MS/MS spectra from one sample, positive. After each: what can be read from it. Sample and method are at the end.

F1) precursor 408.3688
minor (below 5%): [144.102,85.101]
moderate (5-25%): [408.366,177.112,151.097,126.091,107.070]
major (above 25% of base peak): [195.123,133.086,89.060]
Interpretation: Tentatively 2-[2-[2-(2-tetradecoxyethoxy)ethoxy]ethoxy]ethanol, CCCCCCCCCCCCCCOCCOCCOCCOCCO or a related isomer (C22H46O5, [M+NH4]+). Class: Organooxygen compounds. (p = 0.64). Retention 11.4 min.
Candidates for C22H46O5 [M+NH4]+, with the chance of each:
- 2-[2-[2-(2-tetradecoxyethoxy)ethoxy]ethoxy]ethanol, CCCCCCCCCCCCCCOCCOCCOCCOCCO, p=0.64
- none of these, p=0.36
Annotated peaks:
- m/z 107.070 C4H11O3+
- m/z 151.097 C6H15O4+
- m/z 195.123 C8H19O5+
- m/z 408.366 precursor

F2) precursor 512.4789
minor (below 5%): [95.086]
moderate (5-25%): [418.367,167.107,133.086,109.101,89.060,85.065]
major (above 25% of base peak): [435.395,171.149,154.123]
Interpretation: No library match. Formula candidates: C30H62N3O3+ (score 0.53, explains 90%). Top candidate: [M+H]+ of C30H61N3O3. Under C30H62N3O3+: assigned ions: 435.395 C27H51N2O2+, 171.149 C9H19N2O+, 167.107 C10H15O2+, 154.123 C9H16NO+, 109.101 C8H13+, 95.086 C7H11+, 85.065 C5H9O+. Retention 11.4 min.

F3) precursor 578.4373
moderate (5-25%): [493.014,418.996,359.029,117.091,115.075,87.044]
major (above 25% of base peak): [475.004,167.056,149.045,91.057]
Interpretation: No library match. Formula: undetermined. Small ions: 149.045 C5H9O5+, 117.091 C6H13O2+, 115.075 C6H11O2+, 87.044 C4H7O2+. Retention 11.4 min.

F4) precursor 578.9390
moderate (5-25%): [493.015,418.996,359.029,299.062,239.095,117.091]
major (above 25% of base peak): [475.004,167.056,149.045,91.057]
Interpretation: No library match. Formula: undetermined. Small ions: 149.045 C5H9O5+, 117.091 C6H13O2+. Retention 11.4 min.

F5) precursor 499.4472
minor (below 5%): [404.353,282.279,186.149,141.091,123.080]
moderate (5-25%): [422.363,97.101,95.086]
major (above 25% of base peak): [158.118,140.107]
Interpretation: Tentative composition C29H59N2O4+. Class: Fatty Acyls. (p = 0.85). Retention 11.4 min.
Annotated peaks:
- m/z 95.086 C7H11+
- m/z 97.101 C7H13+
- m/z 140.107 C8H14NO+
- m/z 158.118 C8H16NO2+
- m/z 404.353 C26H46NO2+ loss of C3H13NO2
- m/z 422.363 C26H48NO3+ loss of C3H11NO

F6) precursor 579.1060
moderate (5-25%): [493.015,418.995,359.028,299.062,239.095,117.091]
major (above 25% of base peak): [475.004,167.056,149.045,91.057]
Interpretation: Reads as siloxane background ion. (p = 0.95). Retention 11.4 min.

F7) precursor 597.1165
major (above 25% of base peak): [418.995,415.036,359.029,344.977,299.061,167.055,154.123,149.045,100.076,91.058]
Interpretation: The ion at 299.061 would be the monomer if this is a proton-bound dimer. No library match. Formula: undetermined. Small ions: 154.123 C9H16NO+, 100.076 C5H10NO+. Retention 11.4 min.

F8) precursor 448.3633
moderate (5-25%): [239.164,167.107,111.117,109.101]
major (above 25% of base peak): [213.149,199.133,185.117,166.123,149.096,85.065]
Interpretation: Tentative composition C24H50NO6+. A better scan would help confirm this. (p = 0.87). Retention 11.4 min.
Annotated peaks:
- m/z 85.065 C5H9O+
- m/z 109.101 C8H13+
- m/z 111.117 C8H15+
- m/z 149.096 C10H13O+
- m/z 166.123 C10H16NO+
- m/z 167.107 C10H15O2+
- m/z 185.117 C10H17O3+
- m/z 199.133 C11H19O3+
- m/z 213.149 C12H21O3+
- m/z 239.164 C14H23O3+

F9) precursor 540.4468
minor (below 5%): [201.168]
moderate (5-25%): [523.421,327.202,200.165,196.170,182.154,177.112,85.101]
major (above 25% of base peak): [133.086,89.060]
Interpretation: Tentatively CCCCCCCCCCCCCCOCCOCCOCCOCCOCCOCCOCCO or a related isomer (C28H58O8, [M+NH4]+). Class: Organooxygen compounds. (p = 0.56). Retention 11.4 min.
Candidates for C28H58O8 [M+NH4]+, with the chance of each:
- CCCCCCCCCCCCCCOCCOCCOCCOCCOCCOCCOCCO, p=0.56
- none of these, p=0.44
Annotated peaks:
- m/z 85.101 C6H13+
- m/z 182.154 C11H20NO+
- m/z 196.170 C12H22NO+
- m/z 200.165 C11H22NO2+
- m/z 327.202 C14H31O8+
- m/z 523.421 C28H59O8+ loss of NH3

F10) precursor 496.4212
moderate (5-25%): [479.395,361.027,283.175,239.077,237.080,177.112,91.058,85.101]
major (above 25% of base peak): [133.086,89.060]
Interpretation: Tentative composition C26H58NO7+. (p = 0.78). Retention 11.4 min.
Candidates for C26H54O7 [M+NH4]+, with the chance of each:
- 3,6,9,12,15,18-Hexaoxadotriacontan-1-ol, CCCCCCCCCCCCCCOCCOCCOCCOCCOCCOCCO, p=0.38
- none of these, p=0.62
Annotated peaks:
- m/z 85.101 C6H13+
- m/z 283.175 C12H27O7+
- m/z 479.395 C26H55O7+ loss of NH3

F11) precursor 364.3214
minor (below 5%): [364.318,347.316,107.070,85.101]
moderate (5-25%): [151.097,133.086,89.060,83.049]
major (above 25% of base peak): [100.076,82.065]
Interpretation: Ion formula C23H42NO2+; adduct and structure open. A better scan would help confirm this. (p = 0.97). Retention 11.4 min.
Annotated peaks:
- m/z 82.065 C5H8N+
- m/z 83.049 C5H7O+
- m/z 100.076 C5H10NO+
- m/z 364.318 precursor

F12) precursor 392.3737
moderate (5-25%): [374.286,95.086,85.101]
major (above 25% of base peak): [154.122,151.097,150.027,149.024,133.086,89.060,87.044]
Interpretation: Tentative composition C22H50NO4+. (p = 0.82). Retention 11.5 min.
Annotated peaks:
- m/z 85.101 C6H13+
- m/z 87.044 C4H7O2+
- m/z 95.086 C7H11+
- m/z 151.097 C6H15O4+
- m/z 154.122 C9H16NO+

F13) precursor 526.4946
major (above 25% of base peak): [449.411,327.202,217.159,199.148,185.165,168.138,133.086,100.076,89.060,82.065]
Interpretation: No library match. Formula: undetermined. Small ions: 168.138 C10H18NO+, 133.086 C6H13O3+, 100.076 C5H10NO+, 89.060 C4H9O2+, 82.065 C5H8N+. Often a marker: 133.086 (polyethylene glycol unit), 89.060 (polyethylene glycol unit); isomers are possible. Retention 11.5 min.

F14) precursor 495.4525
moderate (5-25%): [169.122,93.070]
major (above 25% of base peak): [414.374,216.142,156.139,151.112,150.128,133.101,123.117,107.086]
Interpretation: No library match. Formula: undetermined. Small ions: 169.122 C10H17O2+, 156.139 C9H18NO+, 151.112 C10H15O+, 150.128 C10H16N+, 133.101 C10H13+, 123.117 C9H15+, 107.086 C8H11+, 93.070 C7H9+. Retention 11.5 min.

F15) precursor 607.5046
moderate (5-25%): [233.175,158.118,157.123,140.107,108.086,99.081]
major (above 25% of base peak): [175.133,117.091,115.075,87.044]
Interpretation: Tentative composition C36H67N2O5+. A better scan would help confirm this. (p = 0.81). Retention 11.5 min.
Annotated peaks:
- m/z 87.044 C4H7O2+
- m/z 99.081 C6H11O+
- m/z 115.075 C6H11O2+
- m/z 117.091 C6H13O2+
- m/z 140.107 C8H14NO+
- m/z 157.123 C9H17O2+
- m/z 158.118 C8H16NO2+
- m/z 175.133 C9H19O3+
- m/z 233.175 C12H25O4+

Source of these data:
Source given for the study: environmental samples
Instrument: Q Exactive
Study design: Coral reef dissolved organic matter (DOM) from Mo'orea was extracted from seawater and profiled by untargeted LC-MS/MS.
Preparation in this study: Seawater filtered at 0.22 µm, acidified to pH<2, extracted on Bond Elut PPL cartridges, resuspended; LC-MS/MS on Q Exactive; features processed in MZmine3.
Material: seawater DOM (PPL extract)
Method: Q Exactive LC-MS/MS, PPL extract
Setting: coral reef, Mo'orea
Title: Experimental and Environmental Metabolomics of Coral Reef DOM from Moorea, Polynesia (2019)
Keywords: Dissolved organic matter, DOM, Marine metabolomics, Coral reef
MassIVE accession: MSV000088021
